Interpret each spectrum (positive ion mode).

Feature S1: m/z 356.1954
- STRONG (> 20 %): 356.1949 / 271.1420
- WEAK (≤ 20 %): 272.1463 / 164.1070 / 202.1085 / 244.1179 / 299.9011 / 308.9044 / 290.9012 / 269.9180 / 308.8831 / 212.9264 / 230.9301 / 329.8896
Ion C18H27N3NaO3+, likely [M+Na]+ of C18H27N3O3; structure open. Another ion of the same compound would help confirm this. Eluted at 3.0 min.
Assigned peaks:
164.1070: C10H14NO+
271.1420: C14H20N2NaO2+
356.1949: C18H27N3NaO3+ precursor

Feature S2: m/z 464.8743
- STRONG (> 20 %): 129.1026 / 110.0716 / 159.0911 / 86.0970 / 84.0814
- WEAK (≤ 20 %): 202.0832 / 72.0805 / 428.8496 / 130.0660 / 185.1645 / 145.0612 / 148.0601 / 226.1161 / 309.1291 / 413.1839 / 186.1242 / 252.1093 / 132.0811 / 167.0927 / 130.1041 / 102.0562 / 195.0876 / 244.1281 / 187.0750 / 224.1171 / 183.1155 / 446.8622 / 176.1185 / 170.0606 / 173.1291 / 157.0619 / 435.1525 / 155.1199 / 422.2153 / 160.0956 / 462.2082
Unassigned. Eluted at 3.0 min.

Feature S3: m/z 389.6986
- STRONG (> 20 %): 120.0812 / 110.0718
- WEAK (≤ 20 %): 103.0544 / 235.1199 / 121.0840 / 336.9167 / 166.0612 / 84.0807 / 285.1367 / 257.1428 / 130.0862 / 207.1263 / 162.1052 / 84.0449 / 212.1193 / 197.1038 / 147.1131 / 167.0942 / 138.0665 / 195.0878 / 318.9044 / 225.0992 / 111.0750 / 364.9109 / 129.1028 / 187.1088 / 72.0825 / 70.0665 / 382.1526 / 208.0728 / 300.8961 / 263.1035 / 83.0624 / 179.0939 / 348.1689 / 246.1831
No confident match or formula. Eluted at 3.0 min.

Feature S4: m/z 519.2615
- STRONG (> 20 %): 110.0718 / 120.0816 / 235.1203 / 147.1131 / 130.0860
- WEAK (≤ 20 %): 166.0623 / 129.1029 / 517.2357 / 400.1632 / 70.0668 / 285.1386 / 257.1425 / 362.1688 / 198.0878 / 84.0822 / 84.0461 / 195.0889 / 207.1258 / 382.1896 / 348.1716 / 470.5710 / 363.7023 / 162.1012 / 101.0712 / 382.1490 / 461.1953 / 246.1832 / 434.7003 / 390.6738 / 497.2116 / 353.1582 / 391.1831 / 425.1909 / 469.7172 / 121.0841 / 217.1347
Unassigned. Eluted at 3.0 min.

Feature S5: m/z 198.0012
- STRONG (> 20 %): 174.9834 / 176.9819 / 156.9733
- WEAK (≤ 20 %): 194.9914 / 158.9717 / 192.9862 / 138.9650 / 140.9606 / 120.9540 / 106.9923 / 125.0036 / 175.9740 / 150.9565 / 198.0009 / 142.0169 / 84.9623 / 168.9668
Reads as inorganic or metal-containing ion. Eluted at 3.1 min.

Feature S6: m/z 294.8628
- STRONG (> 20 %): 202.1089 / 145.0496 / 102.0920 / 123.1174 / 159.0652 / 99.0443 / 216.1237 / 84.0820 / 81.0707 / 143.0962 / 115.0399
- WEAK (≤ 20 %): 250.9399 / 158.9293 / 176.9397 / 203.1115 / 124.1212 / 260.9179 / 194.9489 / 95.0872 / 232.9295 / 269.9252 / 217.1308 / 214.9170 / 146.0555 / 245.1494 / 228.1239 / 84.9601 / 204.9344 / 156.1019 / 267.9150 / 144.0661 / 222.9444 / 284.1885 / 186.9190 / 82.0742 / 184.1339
No confident match or formula. Eluted at 3.1 min.

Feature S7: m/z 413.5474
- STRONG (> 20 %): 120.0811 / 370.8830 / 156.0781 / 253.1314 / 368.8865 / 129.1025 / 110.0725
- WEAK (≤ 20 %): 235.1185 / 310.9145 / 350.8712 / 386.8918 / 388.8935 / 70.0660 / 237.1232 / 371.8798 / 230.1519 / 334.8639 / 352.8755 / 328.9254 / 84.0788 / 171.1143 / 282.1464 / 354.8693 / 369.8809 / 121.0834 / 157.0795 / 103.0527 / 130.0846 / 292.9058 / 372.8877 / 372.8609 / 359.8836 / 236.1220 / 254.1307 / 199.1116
Reads as inorganic or metal-containing ion. A better scan would help confirm this. Eluted at 3.1 min.

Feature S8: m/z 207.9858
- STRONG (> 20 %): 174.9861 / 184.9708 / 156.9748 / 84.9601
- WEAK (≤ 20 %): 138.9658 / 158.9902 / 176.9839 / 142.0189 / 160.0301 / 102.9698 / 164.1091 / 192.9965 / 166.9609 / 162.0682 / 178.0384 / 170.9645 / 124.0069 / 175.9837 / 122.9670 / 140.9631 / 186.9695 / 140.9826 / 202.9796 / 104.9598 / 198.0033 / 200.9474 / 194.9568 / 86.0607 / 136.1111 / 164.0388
Reads as inorganic or metal-containing ion. Eluted at 3.2 min.

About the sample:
Organism or sample type: Mus musculus
MS platform: impact
Preparation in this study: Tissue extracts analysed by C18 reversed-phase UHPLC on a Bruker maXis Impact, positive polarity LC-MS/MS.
Material: uterus
Treatment: GBS colonization
Method: C18 RP-UHPLC positive maXis Impact
